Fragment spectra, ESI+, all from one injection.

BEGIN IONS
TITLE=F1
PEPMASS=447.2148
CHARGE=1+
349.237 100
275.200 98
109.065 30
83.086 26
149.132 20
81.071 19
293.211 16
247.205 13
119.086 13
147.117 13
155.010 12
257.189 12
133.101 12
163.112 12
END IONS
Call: Losses from the precursor: H3PO4 to 349.237. Ranked ion formulas (unconfirmed): C21H36O8P+ (84% of fragment height). Top candidate: [M+H]+ of C21H35O8P. Under C21H36O8P+: fragment formulas: 349.237 C21H33O4+, 293.211 C18H29O3+, 275.200 C18H27O2+, 247.205 C17H27O+, 163.112 C11H15O+, 155.010 C3H8O5P+, 149.132 C11H17+, 147.117 C11H15+, 133.101 C10H13+, 119.086 C9H11+, 109.065 C7H9O+, 83.086 C6H11+, 81.071 C6H9+. Observed at 412 s.

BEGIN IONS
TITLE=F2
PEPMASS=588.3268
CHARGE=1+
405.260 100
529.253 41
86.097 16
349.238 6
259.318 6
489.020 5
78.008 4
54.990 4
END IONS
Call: Ion formula C27H52NNaO9P+; adduct and structure open. Observed at 414 s.

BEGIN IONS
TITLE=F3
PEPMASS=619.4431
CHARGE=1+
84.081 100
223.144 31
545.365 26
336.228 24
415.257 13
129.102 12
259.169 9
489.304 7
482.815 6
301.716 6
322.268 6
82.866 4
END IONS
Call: By mass alone: 129.102 C6H13N2O+, 84.081 C5H10N+. Observed at 420 s.

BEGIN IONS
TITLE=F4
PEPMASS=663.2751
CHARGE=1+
403.245 100
283.019 43 C6H13NaO9P+
663.277 26 precursor
421.254 10
438.468 6
403.297 6
142.080 4
437.404 4
594.501 4
133.934 4
END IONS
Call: Tentative composition C28H49NaO14P+. This ion alone may not settle the call. Observed at 421 s.

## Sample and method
Organism or sample type: Dioon edule
MS platform: Orbitrap Fusion
Sample: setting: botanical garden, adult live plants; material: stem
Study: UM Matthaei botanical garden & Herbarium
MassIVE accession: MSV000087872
